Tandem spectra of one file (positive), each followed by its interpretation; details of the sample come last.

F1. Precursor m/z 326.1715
Strong (over 25%): 118.0864 [C5H12NO2+],181.0974 [C9H13N2O2+ loss of C6H11NO3],209.0923 [C10H13N2O3+ loss of C5H11NO2]
Medium (5 to 25%): 182.1008,210.0956,215.1393 [C10H19N2O3+ loss of C5H5NO2]
What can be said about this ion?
Ion C15H24N3O5+, likely [M+H]+ of C15H23N3O5; structure open. Estimated probability 0.88. RT = 99 s.
Structure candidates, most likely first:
- 16% CC(C)C(NC(=O)C1CCCN1C(=O)C1CCC(=O)N1)C(=O)O as [M+H]+ (in silico)
- 8% Glu-Pro-Val, CC(C)C(NC(=O)C1CCCN1C(=O)C(N)CCC(=O)O)C(=O)O as [M+H-H2O]+
- 76% not listed

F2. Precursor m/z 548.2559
Strong (over 25%): 241.0822 [C10H13N2O5+],316.1143 [C12H18N3O7+]
Medium (5 to 25%): 102.0550 [C4H8NO2+],129.1024 [C6H13N2O+],130.0500 [C5H8NO3+],143.1181 [C7H15N2O+],187.0715 [C7H11N2O4+],254.1503 [C12H20N3O3+],259.0928 [C10H15N2O6+],272.1607 [C12H22N3O4+],298.1035 [C12H16N3O6+],317.1176
Weak (up to 5%): 401.1784
What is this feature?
Ion C22H38N5O11+, likely [M+H]+ of C22H37N5O11; structure open. A better scan would help confirm this. Estimated probability 0.90. RT = 107 s

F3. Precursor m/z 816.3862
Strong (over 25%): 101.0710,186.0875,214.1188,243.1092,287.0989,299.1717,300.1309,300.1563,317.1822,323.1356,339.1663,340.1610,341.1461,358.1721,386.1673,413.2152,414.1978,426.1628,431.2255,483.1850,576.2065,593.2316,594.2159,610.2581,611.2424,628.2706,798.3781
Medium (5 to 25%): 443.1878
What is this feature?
Mass differences fit H2O to 798.3781. Low-mass fragments fit 101.0710 C4H9N2O+. Formula: undetermined. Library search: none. RT = 122 s

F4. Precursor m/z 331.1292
Strong (over 25%): 331.1292 [precursor]
Medium (5 to 25%): 169.0762 [C11H9N2+ loss of C6H10O5],241.0973 [C14H13N2O2+ loss of C3H6O3]
Weak (up to 5%): 102.0550 [C4H8NO2+],110.0714,116.0708 [C5H10NO2+],120.0809,129.1024 [C6H13N2O+],130.0654 [C9H8N+],130.0863 [C6H12NO2+],132.1020,141.1023 [C7H13N2O+ loss of C10H6O4],144.0653 [C6H10NO3+ loss of C11H9NO2],147.1130,156.1023 [C8H14NO2+ loss of C9H5NO3],166.0865 [C9H12NO2+ loss of C8H7NO3],170.0791,197.1648,199.0714 [C8H11N2O4+ loss of C9H8O],202.0844,211.1082 [C10H15N2O3+ loss of C7H4O2],217.1294,248.0764,270.0428,271.0465,286.0367,312.1348,312.1560
Annotation?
Best ion formula, uncertain: C17H19N2O5+. A better scan would help confirm this. Estimated probability 0.74. RT = 103 s

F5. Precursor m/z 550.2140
Strong (over 25%): 217.1339 [C13H17N2O+],245.1288 [C14H17N2O2+],281.1135 [C13H17N2O5+],378.1666 [C18H24N3O6+ loss of C6H8N2O4]
Medium (5 to 25%): 110.0715 [C5H8N3+],115.0868 [C5H11N2O+],116.0707 [C5H10NO2+],120.0809,129.1024 [C6H13N2O+],136.0758 [C8H10NO+],213.1238 [C10H17N2O3+],218.1374,246.1324,270.1089 [C11H16N3O5+],275.1034 [C14H15N2O4+],312.1924 [C15H26N3O4+],379.1693,389.1827
Weak (up to 5%): 360.1557 [C18H22N3O5+ loss of C6H10N2O5],417.1780 [C20H25N4O6+ loss of C4H7NO4]
Annotation?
Ion C24H32N5O10+, likely [M+H]+ of C24H31N5O10; structure open. Estimated probability 0.79. RT = 129 s.
Structure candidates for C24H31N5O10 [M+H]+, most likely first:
- 11% NCC(=O)NC(CC(=O)O)C(=O)N1CCCC1C(=O)NC(Cc1ccccc1)C(=O)NC(CC(=O)O)C(=O)O (in silico)
- 89% not listed

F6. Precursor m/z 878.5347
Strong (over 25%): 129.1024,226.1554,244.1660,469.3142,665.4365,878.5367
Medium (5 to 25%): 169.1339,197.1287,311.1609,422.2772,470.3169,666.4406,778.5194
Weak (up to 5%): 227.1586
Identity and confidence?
Low-mass fragments fit 169.1339 C9H17N2O+, 129.1024 C6H13N2O+. Formula: undetermined. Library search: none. RT = 158 s

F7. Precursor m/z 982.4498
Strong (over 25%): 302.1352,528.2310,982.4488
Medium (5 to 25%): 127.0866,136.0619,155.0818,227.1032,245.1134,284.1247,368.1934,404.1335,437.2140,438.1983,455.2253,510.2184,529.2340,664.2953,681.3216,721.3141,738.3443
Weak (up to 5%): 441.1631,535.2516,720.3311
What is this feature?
Low-mass fragments fit 155.0818 C7H11N2O2+, 127.0866 C6H11N2O+. Formula: undetermined. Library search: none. RT = 109 s

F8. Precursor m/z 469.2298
Strong (over 25%): 229.1550 [C11H21N2O3+]
Medium (5 to 25%): 116.0707 [C5H10NO2+],129.1024 [C6H13N2O+],183.1493 [C10H19N2O+],215.1393 [C10H19N2O3+],216.1428,230.1586
Weak (up to 5%): 169.1337 [C9H17N2O+],197.0923 [C9H13N2O3+],197.1285 [C10H17N2O2+],213.1237 [C10H17N2O3+]
Which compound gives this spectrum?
Best ion formula, uncertain: C21H33N4O8+. Estimated probability 0.57. RT = 141 s

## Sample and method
Sample origin: Streptomyces sp.
MS platform: Q Exactive
Sample metadata: medium: ISP-2 agar; method: C18 reversed phase, positive mode DDA, Q Exactive; extract: methanol; time: 14 days; material: culture extract
Data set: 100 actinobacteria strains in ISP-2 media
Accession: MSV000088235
